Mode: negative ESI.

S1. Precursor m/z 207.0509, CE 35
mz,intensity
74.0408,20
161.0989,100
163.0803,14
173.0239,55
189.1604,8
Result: Tentative composition C7H11O7-. This ion alone may not settle the call. Much of the strong signal is not assigned to this ion. Retention time: 72 s.

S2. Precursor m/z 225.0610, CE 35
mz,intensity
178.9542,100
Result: Tentative composition C7H13O8-. This scan alone may not settle the call. Much of the strong signal is not assigned to this ion. Retention time: 69 s.

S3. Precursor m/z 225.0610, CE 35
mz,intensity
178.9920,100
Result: Tentative composition C7H13O8-. This scan alone may not settle the call. Much of the strong signal is not assigned to this ion. Retention time: 92 s.

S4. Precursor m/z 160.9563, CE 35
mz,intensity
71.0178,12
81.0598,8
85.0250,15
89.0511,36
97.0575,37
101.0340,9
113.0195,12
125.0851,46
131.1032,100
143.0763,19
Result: Tentative composition C6H3Cl2O-. Possibly formed in the source. Much of the strong signal is not assigned to this ion. Retention time: 106 s.

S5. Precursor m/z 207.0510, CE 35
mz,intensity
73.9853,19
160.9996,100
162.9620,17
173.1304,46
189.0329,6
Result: Tentative composition C7H11O7-. This ion alone may not settle the call. Much of the strong signal is not assigned to this ion. Retention time: 65 s.

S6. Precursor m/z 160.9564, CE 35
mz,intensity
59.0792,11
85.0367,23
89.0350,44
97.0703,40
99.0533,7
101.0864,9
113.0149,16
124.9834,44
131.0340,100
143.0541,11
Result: Tentative composition C6H3Cl2O-. This scan alone may not settle the call. Much of the strong signal is not assigned to this ion. Retention time: 88 s.

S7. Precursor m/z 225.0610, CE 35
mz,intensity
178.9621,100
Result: Tentative composition C7H13O8-. This scan alone may not settle the call. Much of the strong signal is not assigned to this ion. Retention time: 116 s.

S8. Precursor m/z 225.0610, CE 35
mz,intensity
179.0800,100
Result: Tentative composition C7H13O8-. This scan alone may not settle the call. Much of the strong signal is not assigned to this ion. Retention time: 90 s.

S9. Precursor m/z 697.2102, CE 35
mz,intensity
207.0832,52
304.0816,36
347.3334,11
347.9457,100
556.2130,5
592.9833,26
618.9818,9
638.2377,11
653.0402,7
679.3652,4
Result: [2M-H]- of C16H19N3O4S; a weak lead is Ampicillin, CC1(C)SC2C(NC(=O)C(N)c3ccccc3)C(=O)N2C1C(=O)O or something close to it. This ion alone may not settle the call. Retention time: 101 s.

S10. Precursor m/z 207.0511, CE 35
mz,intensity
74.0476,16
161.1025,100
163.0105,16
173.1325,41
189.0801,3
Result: Tentative composition C7H11O7-. This ion alone may not settle the call. Much of the strong signal is not assigned to this ion. Retention time: 69 s.

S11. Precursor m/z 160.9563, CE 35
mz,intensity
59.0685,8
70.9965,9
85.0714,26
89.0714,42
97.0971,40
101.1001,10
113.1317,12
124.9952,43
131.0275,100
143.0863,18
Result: Tentative composition C6H3Cl2O-. Possibly formed in the source. Much of the strong signal is not assigned to this ion. Retention time: 97 s.

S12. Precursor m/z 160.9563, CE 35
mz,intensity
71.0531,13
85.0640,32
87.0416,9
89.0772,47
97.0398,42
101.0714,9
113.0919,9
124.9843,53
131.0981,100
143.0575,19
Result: Tentative composition C6H3Cl2O-. This scan alone may not settle the call. Much of the strong signal is not assigned to this ion. Retention time: 76 s.

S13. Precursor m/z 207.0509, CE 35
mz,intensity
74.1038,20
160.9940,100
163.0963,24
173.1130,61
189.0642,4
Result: Tentative composition C7H11O7-. This ion alone may not settle the call. Much of the strong signal is not assigned to this ion. Retention time: 71 s.

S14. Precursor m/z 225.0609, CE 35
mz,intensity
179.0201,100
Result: Tentative composition C7H13O8-. This scan alone may not settle the call. Retention time: 93 s.
Assigned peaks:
  179.0201 C5H7O7- loss of C2H6O

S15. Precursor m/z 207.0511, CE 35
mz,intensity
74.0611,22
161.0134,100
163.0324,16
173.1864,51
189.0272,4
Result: Tentative composition C7H11O7-. This ion alone may not settle the call. Much of the strong signal is not assigned to this ion. Retention time: 67 s.

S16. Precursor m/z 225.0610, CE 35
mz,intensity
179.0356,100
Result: Tentative composition C7H13O8-. This scan alone may not settle the call. Much of the strong signal is not assigned to this ion. Retention time: 113 s.

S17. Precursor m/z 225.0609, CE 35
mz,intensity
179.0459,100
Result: Tentative composition C7H13O8-. This scan alone may not settle the call. Much of the strong signal is not assigned to this ion. Retention time: 102 s.

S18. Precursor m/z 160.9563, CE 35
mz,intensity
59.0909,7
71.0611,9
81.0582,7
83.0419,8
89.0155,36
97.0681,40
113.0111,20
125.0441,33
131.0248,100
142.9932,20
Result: Tentative composition C6H3Cl2O-. This scan alone may not settle the call. Much of the strong signal is not assigned to this ion. Retention time: 81 s.

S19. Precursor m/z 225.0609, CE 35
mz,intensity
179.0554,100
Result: Tentative composition C7H13O8-. Retention time: 101 s.
Assigned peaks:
  179.0554 C6H11O6- loss of CH2O2

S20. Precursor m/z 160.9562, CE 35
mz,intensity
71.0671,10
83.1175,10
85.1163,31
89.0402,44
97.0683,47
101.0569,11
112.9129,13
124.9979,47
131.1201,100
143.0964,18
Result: Tentative composition C6H3Cl2O-. Possibly formed in the source. Much of the strong signal is not assigned to this ion. Retention time: 108 s.

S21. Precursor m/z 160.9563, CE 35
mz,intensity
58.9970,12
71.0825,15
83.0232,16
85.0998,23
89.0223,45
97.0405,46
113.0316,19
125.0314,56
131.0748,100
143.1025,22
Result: Tentative composition C6H3Cl2O-. Possibly formed in the source. Much of the strong signal is not assigned to this ion. Retention time: 110 s.

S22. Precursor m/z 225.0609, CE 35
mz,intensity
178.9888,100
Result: Tentative composition C7H13O8-. This scan alone may not settle the call. Much of the strong signal is not assigned to this ion. Retention time: 115 s.

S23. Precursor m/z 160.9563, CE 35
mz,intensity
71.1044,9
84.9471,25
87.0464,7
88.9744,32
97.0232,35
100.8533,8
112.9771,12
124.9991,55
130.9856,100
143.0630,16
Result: Tentative composition C6H3Cl2O-. Possibly formed in the source. Much of the strong signal is not assigned to this ion. Retention time: 103 s.

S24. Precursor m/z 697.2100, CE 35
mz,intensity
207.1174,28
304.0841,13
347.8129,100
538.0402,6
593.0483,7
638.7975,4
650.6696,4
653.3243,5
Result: Tentative composition C32H37N6O8S2-. This ion alone may not settle the call. Much of the strong signal is not assigned to this ion. Retention time: 99 s.

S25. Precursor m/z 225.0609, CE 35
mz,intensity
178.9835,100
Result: Tentative composition C7H13O8-. This scan alone may not settle the call. Much of the strong signal is not assigned to this ion. Retention time: 108 s.

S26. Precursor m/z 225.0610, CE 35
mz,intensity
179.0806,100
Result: Tentative composition C7H13O8-. This scan alone may not settle the call. Much of the strong signal is not assigned to this ion. Retention time: 72 s.

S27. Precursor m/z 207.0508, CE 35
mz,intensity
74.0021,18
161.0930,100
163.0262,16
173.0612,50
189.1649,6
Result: Tentative composition C7H11O7-. This ion alone may not settle the call. Much of the strong signal is not assigned to this ion. Retention time: 104 s.

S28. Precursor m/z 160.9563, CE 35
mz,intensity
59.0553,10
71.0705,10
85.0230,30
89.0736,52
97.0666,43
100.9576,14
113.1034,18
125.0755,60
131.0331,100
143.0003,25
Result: Tentative composition C6H3Cl2O-. This scan alone may not settle the call. Much of the strong signal is not assigned to this ion. Retention time: 92 s.

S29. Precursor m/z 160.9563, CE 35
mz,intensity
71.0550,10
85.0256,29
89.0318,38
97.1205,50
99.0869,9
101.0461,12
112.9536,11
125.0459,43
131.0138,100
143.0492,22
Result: Tentative composition C6H3Cl2O-. This scan alone may not settle the call. Much of the strong signal is not assigned to this ion. Retention time: 83 s.

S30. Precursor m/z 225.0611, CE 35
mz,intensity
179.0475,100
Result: Tentative composition C7H13O8-. This scan alone may not settle the call. Much of the strong signal is not assigned to this ion. Retention time: 118 s.

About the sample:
Listed for the study as a whole: Jatropha curcas, blank sample
Acquired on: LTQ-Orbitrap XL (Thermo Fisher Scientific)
Run details: isolate: KDRI2022_SE15_JC0003; dev stage: stage 3; organism: Jatropha curcas
Study: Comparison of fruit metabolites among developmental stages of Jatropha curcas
